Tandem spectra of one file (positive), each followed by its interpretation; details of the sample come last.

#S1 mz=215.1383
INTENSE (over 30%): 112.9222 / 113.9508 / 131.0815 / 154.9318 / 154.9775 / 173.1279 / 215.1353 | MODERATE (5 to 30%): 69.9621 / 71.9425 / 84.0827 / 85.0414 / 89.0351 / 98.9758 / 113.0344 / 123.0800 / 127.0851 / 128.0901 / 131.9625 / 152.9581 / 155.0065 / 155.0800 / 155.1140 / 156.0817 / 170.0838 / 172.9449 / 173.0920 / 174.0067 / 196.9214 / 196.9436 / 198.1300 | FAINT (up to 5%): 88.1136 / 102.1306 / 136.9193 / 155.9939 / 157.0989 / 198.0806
Mass differences fit C2H2O to 173.1279, C3H6 to 173.0920. Fragments with one fitting formula: 113.0344 C4H5N2O2+. Eluted at 18.2 min.

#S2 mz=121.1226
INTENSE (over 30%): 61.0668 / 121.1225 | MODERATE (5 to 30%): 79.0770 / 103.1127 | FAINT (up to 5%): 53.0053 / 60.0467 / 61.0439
Tentative composition C6H17O2+. Much of the strong signal is not assigned to this ion. Eluted at 19.9 min.

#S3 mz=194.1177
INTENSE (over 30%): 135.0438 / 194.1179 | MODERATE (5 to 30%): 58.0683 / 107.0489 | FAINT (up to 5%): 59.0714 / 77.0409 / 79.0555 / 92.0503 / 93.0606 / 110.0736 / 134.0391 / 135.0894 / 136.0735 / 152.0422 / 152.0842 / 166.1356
Tentatively (4-carboxyphenyl)methyl-trimethylazanium, C[N+](C)(C)Cc1ccc(C(=O)O)cc1 (C11H16NO2, [M]+). Eluted at 18.2 min.
Structure candidates for C11H16NO2 [M]+, most likely first: (4-carboxyphenyl)methyl-trimethylazanium, C[N+](C)(C)Cc1ccc(C(=O)O)cc1 0.55; (3-carboxyphenyl)methyl-trimethylazanium, C[N+](C)(C)Cc1cccc(C(=O)O)c1 0.06; something else 0.39
Assigned peaks: 194.1179 precursor; 135.0438 C8H7O2+ (C3H9N lost); 107.0489 C7H7O+ (C4H9NO lost)

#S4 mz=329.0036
INTENSE (over 30%): 98.9844 / 174.9910 / 252.9963 / 329.0054 | MODERATE (5 to 30%): 88.1117 / 102.1288 / 128.9530 / 164.9191 / 176.9879 / 251.0005 / 268.9005 / 312.1965 | FAINT (up to 5%): 59.0627 / 80.9746 / 148.9412 / 153.0673 / 162.9274 / 165.0377 / 180.9000 / 181.0503 / 183.0737 / 186.0609 / 200.1399 / 224.9218 / 228.1327 / 242.1507 / 246.9734 / 268.9694 / 269.1885 / 270.1378 / 287.1655 / 292.8577 / 294.0400 / 311.1925 / 312.0493 / 312.1531
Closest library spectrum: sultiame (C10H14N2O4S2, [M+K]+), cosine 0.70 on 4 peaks; too weak to name it. Fragments with one fitting formula: 88.1117 C5H14N+. Eluted at 17.9 min.

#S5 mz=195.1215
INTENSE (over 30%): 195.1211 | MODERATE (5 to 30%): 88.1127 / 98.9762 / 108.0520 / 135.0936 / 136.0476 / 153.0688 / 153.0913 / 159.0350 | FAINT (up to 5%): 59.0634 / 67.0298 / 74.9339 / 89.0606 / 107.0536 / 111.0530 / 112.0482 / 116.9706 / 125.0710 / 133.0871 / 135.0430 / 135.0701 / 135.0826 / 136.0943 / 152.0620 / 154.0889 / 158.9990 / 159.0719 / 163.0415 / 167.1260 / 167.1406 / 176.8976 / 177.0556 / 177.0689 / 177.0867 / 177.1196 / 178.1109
Mass differences fit C3H9N to 136.0476. Fragments with one fitting formula: 88.1127 C5H14N+. Eluted at 18.0 min.

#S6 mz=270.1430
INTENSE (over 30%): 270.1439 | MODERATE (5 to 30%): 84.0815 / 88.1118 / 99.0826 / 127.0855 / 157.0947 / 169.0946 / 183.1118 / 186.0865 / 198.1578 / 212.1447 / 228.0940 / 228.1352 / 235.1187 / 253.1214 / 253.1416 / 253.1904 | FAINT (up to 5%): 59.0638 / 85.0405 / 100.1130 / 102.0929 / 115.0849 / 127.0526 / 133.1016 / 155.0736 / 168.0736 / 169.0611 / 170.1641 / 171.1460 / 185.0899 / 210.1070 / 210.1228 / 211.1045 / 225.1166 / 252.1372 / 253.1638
Fragments with one fitting formula: 170.1641 C9H20N3+, 100.1130 C6H14N+, 88.1118 C5H14N+, 85.0405 C3H5N2O+, 84.0815 C5H10N+. Possible markers: 84.0815 (lysine or pipecolate immonium). Eluted at 19.1 min.

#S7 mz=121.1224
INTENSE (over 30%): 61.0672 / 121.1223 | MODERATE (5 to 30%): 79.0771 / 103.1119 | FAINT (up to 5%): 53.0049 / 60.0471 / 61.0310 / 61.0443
Tentative composition C6H17O2+. Much of the strong signal is not assigned to this ion. Eluted at 19.3 min.

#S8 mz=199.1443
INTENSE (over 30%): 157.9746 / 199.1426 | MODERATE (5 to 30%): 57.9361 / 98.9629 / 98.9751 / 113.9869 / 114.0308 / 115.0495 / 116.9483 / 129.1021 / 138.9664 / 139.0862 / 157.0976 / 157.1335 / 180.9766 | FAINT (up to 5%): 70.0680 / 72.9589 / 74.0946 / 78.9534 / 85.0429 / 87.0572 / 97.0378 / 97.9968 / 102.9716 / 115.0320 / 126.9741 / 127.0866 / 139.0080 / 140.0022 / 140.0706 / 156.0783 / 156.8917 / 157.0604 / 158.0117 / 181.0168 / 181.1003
Mass differences fit C2H2O to 157.1335, C3H6 to 157.0976. Fragments with one fitting formula: 115.0495 C4H7N2O2+. Eluted at 18.3 min.

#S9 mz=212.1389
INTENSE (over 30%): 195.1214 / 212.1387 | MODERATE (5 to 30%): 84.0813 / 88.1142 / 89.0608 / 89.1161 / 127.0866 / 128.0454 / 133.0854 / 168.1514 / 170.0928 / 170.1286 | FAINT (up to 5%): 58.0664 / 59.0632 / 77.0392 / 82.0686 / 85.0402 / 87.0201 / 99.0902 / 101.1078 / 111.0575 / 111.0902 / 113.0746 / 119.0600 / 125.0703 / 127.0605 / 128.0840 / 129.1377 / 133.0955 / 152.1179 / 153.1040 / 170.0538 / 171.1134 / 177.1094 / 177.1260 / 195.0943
Mass differences fit C2H2O to 170.1286, C3H6 to 170.0928. Fragments with one fitting formula: 85.0402 C3H5N2O+, 84.0813 C5H10N+. Possible markers: 84.0813 (lysine or pipecolate immonium). Eluted at 18.2 min.

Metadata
Organism or sample type: Rattus norvegicus
Strain: high responder to training (HRT)
Sex: Female
Treatment: 8 weeks exercise training
Method: RP LC-QTOF
Material: plasma
Time: 106 week of age
Dataset: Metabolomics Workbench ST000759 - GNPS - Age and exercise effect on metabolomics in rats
